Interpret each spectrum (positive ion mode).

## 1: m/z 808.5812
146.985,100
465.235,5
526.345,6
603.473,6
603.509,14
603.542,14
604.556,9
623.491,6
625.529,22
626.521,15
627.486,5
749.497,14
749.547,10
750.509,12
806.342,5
Likely the lipid PC 38:5 (C46H82NO8P, [M+H]+). This scan alone may not settle the call. Confidence 0.72. Observed at 11.9 min.
Peaks:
m/z 146.985 C4H4O4P+
m/z 626.521 C40H68NO4+
m/z 749.547 C44H78O7P+
m/z 750.509 C42H73NO8P+

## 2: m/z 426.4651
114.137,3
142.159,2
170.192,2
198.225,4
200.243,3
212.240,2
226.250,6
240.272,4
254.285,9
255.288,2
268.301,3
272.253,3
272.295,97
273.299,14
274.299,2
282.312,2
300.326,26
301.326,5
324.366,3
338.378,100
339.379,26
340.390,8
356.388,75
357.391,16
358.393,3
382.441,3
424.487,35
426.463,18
Ion formula probably C28H60NO+. Confidence 0.51. Observed at 12.0 min.
Peaks:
m/z 240.272 C16H34N+
m/z 254.285 C17H36N+
m/z 272.295 C17H38NO+
m/z 300.326 C19H42NO+
m/z 338.378 C23H48N+
m/z 356.388 C23H50NO+

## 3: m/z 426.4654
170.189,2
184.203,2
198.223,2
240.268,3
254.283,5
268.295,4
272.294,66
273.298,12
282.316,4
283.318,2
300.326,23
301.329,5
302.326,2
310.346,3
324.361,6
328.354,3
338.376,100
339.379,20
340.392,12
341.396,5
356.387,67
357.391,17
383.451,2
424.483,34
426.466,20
Ion formula probably C28H60NO+. This scan alone may not settle the call. Observed at 12.0 min.

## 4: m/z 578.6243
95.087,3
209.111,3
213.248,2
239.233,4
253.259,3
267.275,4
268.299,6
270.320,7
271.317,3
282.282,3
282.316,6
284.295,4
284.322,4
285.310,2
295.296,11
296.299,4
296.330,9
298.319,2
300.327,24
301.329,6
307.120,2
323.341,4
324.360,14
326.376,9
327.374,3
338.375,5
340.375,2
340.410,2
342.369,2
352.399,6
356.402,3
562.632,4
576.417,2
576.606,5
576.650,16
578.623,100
Small ions: 95.087 C7H11+. No confident formula. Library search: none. Observed at 12.0 min.

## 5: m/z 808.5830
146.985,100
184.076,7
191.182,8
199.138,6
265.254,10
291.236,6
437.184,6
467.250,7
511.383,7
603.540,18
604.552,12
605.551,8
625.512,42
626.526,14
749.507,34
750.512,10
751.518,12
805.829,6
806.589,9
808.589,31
Composition C44H84NNaO8P+; not identified further. Likely class: Glycerophospholipids. Confidence 0.95. Observed at 12.0 min.
Peaks:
m/z 146.985 C4H4O4P+
m/z 184.076 C12H10NO+
m/z 191.182 C14H23+
m/z 265.254 C18H33O+
m/z 751.518 C40H75NNaO8P+•
m/z 808.589 C44H84NNaO8P+ (precursor)

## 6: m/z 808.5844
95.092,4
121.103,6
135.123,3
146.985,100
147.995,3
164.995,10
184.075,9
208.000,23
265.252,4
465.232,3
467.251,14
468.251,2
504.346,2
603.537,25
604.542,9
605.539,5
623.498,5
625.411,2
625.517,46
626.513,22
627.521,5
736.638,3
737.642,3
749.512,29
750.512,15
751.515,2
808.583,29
Composition C44H84NNaO8P+; not identified further. Likely class: Glycerophospholipids. Confidence 0.95. Observed at 12.1 min.
Peaks:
m/z 121.103 C9H13+
m/z 146.985 C4H4O4P+
m/z 208.000 C3H8NNaO6P+
m/z 749.512 C41H75NaO8P+
m/z 750.512 C40H74NNaO8P+
m/z 808.583 C44H84NNaO8P+ (precursor)

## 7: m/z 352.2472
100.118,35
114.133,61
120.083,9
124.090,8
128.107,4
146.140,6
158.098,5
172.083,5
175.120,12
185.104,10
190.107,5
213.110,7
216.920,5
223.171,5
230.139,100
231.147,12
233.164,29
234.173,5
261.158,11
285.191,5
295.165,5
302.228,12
Small ions: 146.140 C5H16N5+. No confident formula. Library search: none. Observed at 12.3 min.

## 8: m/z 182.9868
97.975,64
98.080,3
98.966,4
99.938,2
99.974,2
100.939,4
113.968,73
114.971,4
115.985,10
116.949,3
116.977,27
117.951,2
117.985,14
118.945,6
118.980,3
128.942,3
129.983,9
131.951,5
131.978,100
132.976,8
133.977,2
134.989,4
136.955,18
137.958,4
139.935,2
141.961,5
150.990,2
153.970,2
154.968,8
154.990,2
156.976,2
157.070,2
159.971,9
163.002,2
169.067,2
Reads as inorganic or metal-containing ion. Confidence 0.80. Observed at 12.6 min.

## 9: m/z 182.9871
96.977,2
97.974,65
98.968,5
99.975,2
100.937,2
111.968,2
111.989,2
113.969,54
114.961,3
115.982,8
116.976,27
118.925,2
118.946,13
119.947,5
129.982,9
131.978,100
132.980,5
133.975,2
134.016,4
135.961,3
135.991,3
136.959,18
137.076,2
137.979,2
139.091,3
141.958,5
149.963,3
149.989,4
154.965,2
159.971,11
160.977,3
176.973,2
Reads as inorganic or metal-containing ion. Confidence 0.80. Observed at 12.6 min.

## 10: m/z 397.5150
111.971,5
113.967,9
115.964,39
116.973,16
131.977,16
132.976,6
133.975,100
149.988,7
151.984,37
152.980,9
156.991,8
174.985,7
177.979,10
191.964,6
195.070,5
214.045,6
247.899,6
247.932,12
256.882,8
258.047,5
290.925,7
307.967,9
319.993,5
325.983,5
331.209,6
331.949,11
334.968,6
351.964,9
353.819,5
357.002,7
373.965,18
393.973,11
Reads as inorganic or metal-containing ion. Confidence 0.80. Observed at 12.8 min.

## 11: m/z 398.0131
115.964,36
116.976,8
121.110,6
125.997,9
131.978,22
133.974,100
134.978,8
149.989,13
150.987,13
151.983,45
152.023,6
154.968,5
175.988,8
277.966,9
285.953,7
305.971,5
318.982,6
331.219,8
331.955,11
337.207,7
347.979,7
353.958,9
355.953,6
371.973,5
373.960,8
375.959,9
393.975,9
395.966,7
Reads as inorganic or metal-containing ion. Confidence 0.80. Observed at 12.9 min.

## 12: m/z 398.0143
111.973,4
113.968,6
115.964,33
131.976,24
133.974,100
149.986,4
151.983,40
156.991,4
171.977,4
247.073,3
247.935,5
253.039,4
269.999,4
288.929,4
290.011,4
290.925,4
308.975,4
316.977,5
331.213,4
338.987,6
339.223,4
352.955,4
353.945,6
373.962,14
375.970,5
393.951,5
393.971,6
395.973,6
Reads as inorganic or metal-containing ion. Confidence 0.80. Observed at 12.9 min.

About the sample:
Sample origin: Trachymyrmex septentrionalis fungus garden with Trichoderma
Instrument: impact
Study design: Extracts of Trachymyrmex septentrionalis fungus garden and ants (adults, and treated groups) colonized or treated with three Trichoderma strains, compared with PBS control. The design aims to profile metabolites produced by Trichoderma in fungus gardens.
Treatment: Trichoderma sp. JKS1884
Extract: dichloromethane-methanol 2:1
Material: fungus garden
Dataset: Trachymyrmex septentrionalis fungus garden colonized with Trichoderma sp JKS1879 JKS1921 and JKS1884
